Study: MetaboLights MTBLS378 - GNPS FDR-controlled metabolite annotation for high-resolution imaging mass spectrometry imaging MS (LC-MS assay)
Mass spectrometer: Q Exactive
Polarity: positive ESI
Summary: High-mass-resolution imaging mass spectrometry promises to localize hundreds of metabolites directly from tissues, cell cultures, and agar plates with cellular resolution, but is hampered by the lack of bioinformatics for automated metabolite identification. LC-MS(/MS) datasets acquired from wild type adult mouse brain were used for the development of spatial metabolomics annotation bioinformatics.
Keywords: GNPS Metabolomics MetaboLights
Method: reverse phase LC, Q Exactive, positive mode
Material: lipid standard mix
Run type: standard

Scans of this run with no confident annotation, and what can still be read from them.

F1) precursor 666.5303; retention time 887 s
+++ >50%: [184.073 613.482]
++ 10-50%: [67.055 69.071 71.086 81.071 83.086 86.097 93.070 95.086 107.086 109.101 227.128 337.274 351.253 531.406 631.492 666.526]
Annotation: Fragments with one fitting formula: 109.101 C8H13+, 107.086 C8H11+, 95.086 C7H11+, 93.070 C7H9+, 86.097 C5H12N+, 83.086 C6H11+, 81.071 C6H9+, 71.086 C5H11+, 69.071 C5H9+, 67.055 C5H7+. No confident formula. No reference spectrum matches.

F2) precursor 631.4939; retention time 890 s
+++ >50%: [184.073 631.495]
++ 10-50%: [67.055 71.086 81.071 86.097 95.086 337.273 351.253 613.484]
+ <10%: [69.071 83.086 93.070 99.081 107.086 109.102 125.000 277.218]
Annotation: Fragments with one fitting formula: 109.102 C8H13+, 107.086 C8H11+, 99.081 C6H11O+, 95.086 C7H11+, 93.070 C7H9+, 86.097 C5H12N+, 83.086 C6H11+, 81.071 C6H9+, 71.086 C5H11+, 67.055 C5H7+. No confident formula. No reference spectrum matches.

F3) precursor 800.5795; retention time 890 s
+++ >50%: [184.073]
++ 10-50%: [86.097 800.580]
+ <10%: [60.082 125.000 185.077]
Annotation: Best ion formula, uncertain: C44H83NO9P+. Likely class: Glycerophospholipids. Confidence 0.88.
Annotated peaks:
- 800.580 C44H83NO9P+ precursor
- 86.097 C5H12N+

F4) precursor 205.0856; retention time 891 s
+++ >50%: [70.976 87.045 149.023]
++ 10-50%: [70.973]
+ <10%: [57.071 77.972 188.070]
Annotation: Composition C12H13O3+; not identified further. Confidence 0.99.
Annotated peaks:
- 149.023 C8H5O3+
- 87.045 C4H7O2+
- 57.071 C4H9+

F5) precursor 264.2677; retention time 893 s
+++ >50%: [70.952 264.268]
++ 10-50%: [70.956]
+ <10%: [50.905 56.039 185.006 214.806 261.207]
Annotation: Best ion formula, uncertain: C18H34N+. Possibly formed in the source.

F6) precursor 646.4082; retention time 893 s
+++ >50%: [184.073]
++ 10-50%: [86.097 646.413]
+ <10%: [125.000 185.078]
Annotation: Best ion formula, uncertain: C33H61NO9P+.
Annotated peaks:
- 646.413 C33H61NO9P+ precursor
- 86.097 C5H12N+

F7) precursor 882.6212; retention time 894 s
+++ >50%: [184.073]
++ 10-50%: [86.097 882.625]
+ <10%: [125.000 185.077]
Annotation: Best ion formula, uncertain: C49H89NO10P+.
Annotated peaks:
- 882.625 C49H89NO10P+ precursor
- 86.097 C5H12N+

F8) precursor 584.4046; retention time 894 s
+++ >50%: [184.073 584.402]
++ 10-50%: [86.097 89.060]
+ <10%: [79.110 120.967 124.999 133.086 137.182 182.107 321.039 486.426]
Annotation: Fragments with one fitting formula: 133.086 C6H13O3+, 89.060 C4H9O2+, 86.097 C5H12N+. Possible markers: 89.060 (polyethylene glycol unit). No confident formula. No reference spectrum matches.

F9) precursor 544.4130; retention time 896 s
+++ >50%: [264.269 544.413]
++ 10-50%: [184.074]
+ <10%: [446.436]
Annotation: Best ion formula, uncertain: C30H59NO5P+. Confidence 0.74.
Annotated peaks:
- 544.413 C30H59NO5P+ precursor
- 446.436 C30H56NO+
- 264.269 C18H34N+

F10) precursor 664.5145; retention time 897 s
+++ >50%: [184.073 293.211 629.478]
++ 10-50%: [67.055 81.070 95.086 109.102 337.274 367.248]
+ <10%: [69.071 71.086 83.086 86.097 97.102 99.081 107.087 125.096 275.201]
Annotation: Fragments with one fitting formula: 109.102 C8H13+, 107.087 C8H11+, 99.081 C6H11O+, 97.102 C7H13+, 95.086 C7H11+, 86.097 C5H12N+, 83.086 C6H11+, 81.070 C6H9+, 71.086 C5H11+, 67.055 C5H7+. No confident formula. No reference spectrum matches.

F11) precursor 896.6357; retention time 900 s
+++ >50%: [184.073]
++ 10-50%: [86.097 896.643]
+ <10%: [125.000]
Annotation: [M+H]+ of C50H90NO10P; a weak lead is CCCCCc1oc(CCCCCCCCCCCCC(=O)OC(COC(=O)CCCCCCCC=CCC2OC2CCCCC)COP(=O)([O-])OCC[N+](C)(C)C)c(C)c1C or something close to it. Confidence 0.51.
Annotated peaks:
- 896.643 C50H91NO10P+ precursor
- 86.097 C5H12N+

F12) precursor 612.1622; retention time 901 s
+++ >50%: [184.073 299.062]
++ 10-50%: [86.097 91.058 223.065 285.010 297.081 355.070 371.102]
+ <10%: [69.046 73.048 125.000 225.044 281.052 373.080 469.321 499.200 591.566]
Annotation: Reads as siloxane background ion. Confidence 0.95.

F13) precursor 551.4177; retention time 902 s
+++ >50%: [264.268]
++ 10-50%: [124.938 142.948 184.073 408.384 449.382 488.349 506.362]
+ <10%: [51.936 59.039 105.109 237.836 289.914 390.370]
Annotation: Best ion formula, uncertain: C28H60N2O6P+. Another ion of the same compound would help confirm this.

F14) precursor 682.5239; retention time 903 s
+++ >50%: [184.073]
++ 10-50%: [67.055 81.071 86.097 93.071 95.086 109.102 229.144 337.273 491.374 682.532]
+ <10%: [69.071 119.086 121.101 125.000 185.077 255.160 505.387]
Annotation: Fragments with one fitting formula: 121.101 C9H13+, 119.086 C9H11+, 109.102 C8H13+, 95.086 C7H11+, 93.071 C7H9+, 86.097 C5H12N+, 81.071 C6H9+, 69.071 C5H9+, 67.055 C5H7+. No confident formula. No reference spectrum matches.

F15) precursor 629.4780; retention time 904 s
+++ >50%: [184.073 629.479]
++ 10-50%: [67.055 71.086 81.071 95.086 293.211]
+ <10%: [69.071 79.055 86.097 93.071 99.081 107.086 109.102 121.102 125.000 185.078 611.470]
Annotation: Fragments with one fitting formula: 109.102 C8H13+, 107.086 C8H11+, 99.081 C6H11O+, 95.086 C7H11+, 93.071 C7H9+, 86.097 C5H12N+, 81.071 C6H9+, 79.055 C6H7+, 71.086 C5H11+, 67.055 C5H7+. No confident formula. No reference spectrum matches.

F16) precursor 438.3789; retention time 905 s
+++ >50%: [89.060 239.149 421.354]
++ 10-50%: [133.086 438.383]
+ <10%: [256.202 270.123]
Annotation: Ion C23H52NO6+, likely [M+NH4]+ of C23H48O6; structure open. Confidence 0.96.
Possible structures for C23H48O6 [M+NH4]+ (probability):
- 0.16 2-[2-[2-[2-(2-tridecoxyethoxy)ethoxy]ethoxy]ethoxy]ethanol, CCCCCCCCCCCCCOCCOCCOCCOCCOCCO
- 0.08 CCCCCCCCCCCC(C)OCCOCCOCCOCCOCCO (in silico)
- 0.03 CC(C)CC(C)CCCC(C)CCOCCOCCOCCOCCOCCO
- 0.73 other
Annotated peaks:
- 438.383 C23H52NO6+ precursor
- 421.354 C23H49O6+

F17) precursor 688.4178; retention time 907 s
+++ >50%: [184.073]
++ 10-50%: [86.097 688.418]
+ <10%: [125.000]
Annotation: Ion C35H63NO10P+, likely [M+H]+ of C35H62NO10P; structure open. Confidence 0.86.
Annotated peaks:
- 688.418 C35H63NO10P+ precursor
- 86.097 C5H12N+

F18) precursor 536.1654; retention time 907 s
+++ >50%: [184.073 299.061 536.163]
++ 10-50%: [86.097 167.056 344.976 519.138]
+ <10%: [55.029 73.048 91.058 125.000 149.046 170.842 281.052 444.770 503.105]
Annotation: Reads as siloxane background ion. Confidence 0.95.

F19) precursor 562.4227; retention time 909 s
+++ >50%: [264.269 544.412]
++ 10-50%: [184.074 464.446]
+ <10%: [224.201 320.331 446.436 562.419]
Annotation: Tentatively the lipid CerP 30:1;O2 (C30H60NO6P, [M+H]+).

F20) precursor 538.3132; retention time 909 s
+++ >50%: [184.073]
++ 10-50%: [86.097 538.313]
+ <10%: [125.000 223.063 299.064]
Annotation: Tentatively the lipid PC 17:1;O (C25H48NO9P, [M+H]+). Confidence 0.54.
Annotated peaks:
- 538.313 C25H49NO9P+ precursor
- 86.097 C5H12N+

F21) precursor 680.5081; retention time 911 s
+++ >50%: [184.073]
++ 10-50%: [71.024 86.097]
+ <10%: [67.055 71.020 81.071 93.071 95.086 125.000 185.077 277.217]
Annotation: Fragments with one fitting formula: 95.086 C7H11+, 93.071 C7H9+, 86.097 C5H12N+, 81.071 C6H9+, 71.024 C2H3N2O+, 67.055 C5H7+. No confident formula. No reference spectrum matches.

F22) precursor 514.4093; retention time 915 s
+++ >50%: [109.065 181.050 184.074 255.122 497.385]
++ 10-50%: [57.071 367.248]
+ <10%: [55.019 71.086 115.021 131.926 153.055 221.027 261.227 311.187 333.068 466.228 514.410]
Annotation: Precursor loses NH3 to 497.385. Fragments with one fitting formula: 109.065 C7H9O+, 71.086 C5H11+, 57.071 C4H9+. No confident formula. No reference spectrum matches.

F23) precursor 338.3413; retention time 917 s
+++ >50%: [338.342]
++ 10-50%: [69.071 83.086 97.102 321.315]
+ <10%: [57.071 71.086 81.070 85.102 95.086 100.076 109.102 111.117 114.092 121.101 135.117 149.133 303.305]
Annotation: Composition C22H44NO+; not identified further. Likely class: Fatty Acyls. Confidence 1.00.
Annotated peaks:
- 338.342 C22H44NO+ precursor
- 303.305 C22H39+
- 149.133 C11H17+
- 135.117 C10H15+
- 121.101 C9H13+
- 114.092 C6H12NO+
- 111.117 C8H15+
- 109.102 C8H13+
- 100.076 C5H10NO+
- 97.102 C7H13+
- 95.086 C7H11+
- 85.102 C6H13+
- 83.086 C6H11+
- 81.070 C6H9+
- 71.086 C5H11+
- 69.071 C5H9+
- 57.071 C4H9+

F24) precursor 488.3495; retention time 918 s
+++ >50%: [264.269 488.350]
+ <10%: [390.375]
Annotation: Probably CerP 26:1;O2, C26H52NO6P, as [M+H-H2O]+. Confidence 0.87.
Annotated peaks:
- 488.350 C26H51NO5P+ precursor
- 390.375 C26H48NO+
- 264.269 C18H34N+

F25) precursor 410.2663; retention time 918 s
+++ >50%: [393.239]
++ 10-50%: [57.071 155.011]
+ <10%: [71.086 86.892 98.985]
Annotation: Best ion formula, uncertain: C19H41NO6P+.
